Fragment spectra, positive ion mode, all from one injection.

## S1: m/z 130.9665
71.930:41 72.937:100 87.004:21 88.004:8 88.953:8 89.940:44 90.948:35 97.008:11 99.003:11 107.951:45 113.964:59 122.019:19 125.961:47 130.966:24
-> Reads as inorganic or metal-containing ion. Elutes at 2.1 min.

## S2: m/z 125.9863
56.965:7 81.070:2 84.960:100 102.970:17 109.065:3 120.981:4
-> Likely calcium adduct ion: CaC3H4NO2+. Elutes at 2.2 min.

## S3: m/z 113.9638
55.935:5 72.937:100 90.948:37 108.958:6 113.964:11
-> Reads as inorganic or metal-containing ion. Elutes at 2.2 min.

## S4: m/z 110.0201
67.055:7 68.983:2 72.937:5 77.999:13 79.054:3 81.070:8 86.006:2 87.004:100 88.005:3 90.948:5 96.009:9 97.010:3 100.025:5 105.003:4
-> Likely magnesium adduct ion: MgC2H4N3O+. This scan alone may not settle the call. Elutes at 2.2 min.

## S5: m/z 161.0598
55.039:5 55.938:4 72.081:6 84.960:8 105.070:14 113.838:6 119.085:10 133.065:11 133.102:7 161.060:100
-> Composition C10H9O2+; not identified further. Elutes at 2.3 min.

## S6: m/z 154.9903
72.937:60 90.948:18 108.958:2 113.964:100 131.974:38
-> Reads as inorganic or metal-containing ion. Elutes at 2.4 min.

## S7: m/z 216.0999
50.036:3 78.949:3 99.126:4 107.049:15[C7H7O+] 123.044:13[C7H7O2+ (C4H8NNa lost)] 137.988:4 142.053:4 157.026:100[C8H6NaO2+ (C3H9N lost)] 158.029:5 171.081:5 196.224:4 199.075:7 216.100:16[C11H15NNaO2+ (precursor)]
-> C11H15NNaO2+; most likely C11H15NO2 as [M+Na]+. No structure assigned. This scan alone may not settle the call. Elutes at 2.5 min.

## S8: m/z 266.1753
100.076:43[C5H10NO+] 107.049:4[C7H7O+] 118.087:5[C5H12NO2+] 204.139:12[C13H18NO+ (C2H6O2 lost)] 266.175:100[C15H24NO3+ (precursor)]
-> C15H24NO3+; most likely C15H23NO3 as [M+H]+. No structure assigned. Elutes at 2.5 min.

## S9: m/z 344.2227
75.874:3 326.212:90[C21H28NO2+ (H2O lost)] 327.215:11 344.222:100[C21H30NO3+ (precursor)]
-> Best ion formula, uncertain: C21H30NO3+. Elutes at 2.5 min.

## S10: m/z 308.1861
55.055:8[C4H7+] 90.080:5 92.903:5 101.060:11[C5H9O2+] 190.123:16[C12H16NO+] 208.133:33[C12H18NO2+] 213.167:6 227.828:5 263.071:8 308.186:100[C17H26NO4+ (precursor)]
-> Best ion formula, uncertain: C17H26NO4+. Elutes at 2.5 min.

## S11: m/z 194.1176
58.066:18[C3H8N+] 84.960:9 105.070:2 107.049:3[C7H7O+ (C4H9NO lost)] 121.101:2 133.101:5[C10H13+ (CH3NO2 lost)] 134.105:2 135.044:67[C8H7O2+ (C3H9N lost)] 136.048:3 158.054:2 194.118:100[C11H16NO2+ (precursor)]
-> [M]+ of C11H16NO2; best candidate, uncertain: (4-carboxyphenyl)methyl-trimethylazanium, C[N+](C)(C)Cc1ccc(C(=O)O)cc1. Elutes at 2.6 min.
Structure candidates for C11H16NO2 [M]+, most likely first: (4-carboxyphenyl)methyl-trimethylazanium, C[N+](C)(C)Cc1ccc(C(=O)O)cc1 0.56; (3-carboxyphenyl)methyl-trimethylazanium, C[N+](C)(C)Cc1cccc(C(=O)O)c1 0.06; not listed 0.38

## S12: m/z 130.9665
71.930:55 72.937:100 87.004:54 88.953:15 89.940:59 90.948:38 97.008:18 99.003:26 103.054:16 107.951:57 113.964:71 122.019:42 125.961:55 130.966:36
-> Likely iron adduct ion: FeC2H5NO2+. Elutes at 2.6 min.

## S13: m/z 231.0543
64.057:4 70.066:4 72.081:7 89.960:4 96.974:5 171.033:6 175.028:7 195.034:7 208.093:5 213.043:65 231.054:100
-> Reads as metal adduct ion. Elutes at 2.7 min.

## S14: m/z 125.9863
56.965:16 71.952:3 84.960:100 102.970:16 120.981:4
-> Likely calcium adduct ion: CaC3H4NO2+. Elutes at 2.7 min.

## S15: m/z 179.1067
56.965:4 91.054:23[C7H7+ (C4H8O2 lost)] 93.070:4[C7H9+ (C4H6O2 lost)] 95.085:4 105.070:12[C8H9+ (C3H6O2 lost)] 107.085:6[C8H11+ (C3H4O2 lost)] 117.070:7[C9H9+ (C2H6O2 lost)] 119.049:4 119.086:100[C9H11+ (C2H4O2 lost)] 120.089:7 133.101:43[C10H13+ (CH2O2 lost)] 137.096:15[C9H13O+ (C2H2O lost)] 161.096:20[C11H13O+ (H2O lost)] 179.107:36[C11H15O2+ (precursor)]
-> C11H15O2+; most likely C11H14O2 as [M+H]+. No structure assigned. Elutes at 2.7 min.

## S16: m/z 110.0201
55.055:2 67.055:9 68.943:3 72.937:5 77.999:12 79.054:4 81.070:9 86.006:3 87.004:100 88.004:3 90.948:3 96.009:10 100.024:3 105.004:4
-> Likely magnesium adduct ion: MgC2H4N3O+. This scan alone may not settle the call. Elutes at 2.7 min.

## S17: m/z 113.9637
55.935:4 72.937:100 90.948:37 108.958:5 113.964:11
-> Likely iron adduct ion: FeC2H4NO+. Elutes at 2.8 min.

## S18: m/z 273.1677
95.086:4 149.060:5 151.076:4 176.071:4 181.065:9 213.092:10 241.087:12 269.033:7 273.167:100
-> Best ion formula, uncertain: C12H26NaO5+. This ion alone may not settle the call. Elutes at 2.9 min.

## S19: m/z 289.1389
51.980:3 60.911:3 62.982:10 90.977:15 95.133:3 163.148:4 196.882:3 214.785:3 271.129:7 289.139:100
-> Neutral losses: H2O to 271.129. Small ions: 163.148 C12H19+. Elutes at 2.9 min.

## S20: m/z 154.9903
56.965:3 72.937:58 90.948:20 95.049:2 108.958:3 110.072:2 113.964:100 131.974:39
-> Reads as inorganic or metal-containing ion. Elutes at 2.9 min.

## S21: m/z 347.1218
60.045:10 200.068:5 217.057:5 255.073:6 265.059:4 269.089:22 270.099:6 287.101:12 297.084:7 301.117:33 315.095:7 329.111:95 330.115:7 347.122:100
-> Neutral losses: H2O to 329.111, CH2O2 to 301.117, C2H4O2 to 287.101. Small ions: 60.045 C2H6NO+. Candidate ion formulas, none certain: C12H24KN2O7+ 0.40; C15H20N2NaO6+ 0.25; C10H24N2O9P+ 0.22. Elutes at 3.0 min.

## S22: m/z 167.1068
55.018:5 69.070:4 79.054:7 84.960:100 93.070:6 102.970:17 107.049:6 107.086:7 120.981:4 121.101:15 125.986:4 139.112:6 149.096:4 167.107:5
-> Composition C10H15O2+; not identified further. Much of the strong signal is not assigned to this ion. Elutes at 3.0 min.

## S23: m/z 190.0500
59.994:2 82.033:2 99.868:2 117.070:3 121.065:8 134.097:3 145.065:10 147.068:3 162.055:100[C9H8NO2+ (CO lost)] 162.092:9 163.059:3 190.050:68[C10H8NO3+ (precursor)]
-> [M+H]+ of C10H7NO3; best candidate, uncertain: Kynurenic acid, O=C(O)c1cc(=O)c2ccccc2[nH]1. Likely class: Quinolines and derivatives. Elutes at 3.1 min.
Structure candidates for C10H7NO3 [M+H]+, most likely first: Kynurenic acid, O=C(O)c1cc(=O)c2ccccc2[nH]1 0.53; 8-hydroxy-2-quinolinecarboxylic acid, O=C(O)c1ccc2cccc(O)c2n1 0.07; not listed 0.40

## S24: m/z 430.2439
81.070:10[C6H9+] 84.081:8[C5H10N+ tetrahydropyridinium (piperidine type)] 99.044:5[C5H7O2+] 102.091:9[C5H12NO+] 115.039:15[C5H7O3+ (piece *C(=O)CCC(=O)OC)] 123.117:32[C9H15+] 159.065:26[C7H11O4+ (piece *CCOC(=O)CCC(=O)OC)] 176.092:6[C7H14NO4+] 216.123:100[C10H18NO4+] 217.127:6 242.138:3 430.244:21[C21H36NO8+ (precursor)]
-> [M+H]+ of C21H35NO8, probably COC(=O)CCC(=O)OCCN1C(C)(C)CC(OC(=O)CCC(=O)OC)CC1(C)C. Elutes at 3.1 min.
Structure candidates for C21H35NO8 [M+H]+, most likely first: COC(=O)CCC(=O)OCCN1C(C)(C)CC(OC(=O)CCC(=O)OC)CC1(C)C 0.78; not listed 0.22

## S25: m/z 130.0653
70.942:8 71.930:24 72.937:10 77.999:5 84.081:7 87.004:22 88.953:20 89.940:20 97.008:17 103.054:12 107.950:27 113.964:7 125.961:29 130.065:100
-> Best ion formula, uncertain: C9H8N+. Much of the strong signal is not assigned to this ion. Elutes at 3.1 min.

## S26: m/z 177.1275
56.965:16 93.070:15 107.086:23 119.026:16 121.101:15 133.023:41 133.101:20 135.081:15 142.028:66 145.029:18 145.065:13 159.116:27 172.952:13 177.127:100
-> Composition C12H17O+; not identified further. Elutes at 3.1 min.

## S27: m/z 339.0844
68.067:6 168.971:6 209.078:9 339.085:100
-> Best ion formula, uncertain: C17H16NaO6+. This scan alone may not settle the call. Elutes at 3.2 min.

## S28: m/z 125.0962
55.018:15[C3H3O+ (C5H10 lost)] 55.055:91[C4H7+ (C4H6O lost)] 56.965:18 67.055:18[C5H7+ (C3H6O lost)] 69.070:24[C5H9+ (C3H4O lost)] 79.054:27[C6H7+ (C2H6O lost)] 81.070:44[C6H9+ (C2H4O lost)] 83.049:12[C5H7O+ (C3H6 lost)] 83.086:12[C6H11+ (C2H2O lost)] 84.960:86 97.101:44[C7H13+ (CO lost)] 102.970:11 107.086:19[C8H11+ (H2O lost)] 125.096:100[C8H13O+ (precursor)]
-> C8H13O+; most likely C8H12O as [M+H]+. No structure assigned. Elutes at 3.2 min.

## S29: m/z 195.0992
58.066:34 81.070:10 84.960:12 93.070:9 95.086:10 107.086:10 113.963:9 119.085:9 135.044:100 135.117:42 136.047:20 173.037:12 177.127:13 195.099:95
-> Best ion formula, uncertain: C9H16NaO3+. The call may need more than this one scan. Elutes at 3.2 min.

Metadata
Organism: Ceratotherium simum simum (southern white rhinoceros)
MS platform: Q Exactive
Sex: female
Method: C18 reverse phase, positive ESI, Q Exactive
Extract: methanol-water (1:1)
Latitude and longitude as deposited: 32.88 N, 117.23 W
Material: feces
Health: healthy
Setting: zoo
Title: SD Zoo - Rhino fecal samples 2019
MassIVE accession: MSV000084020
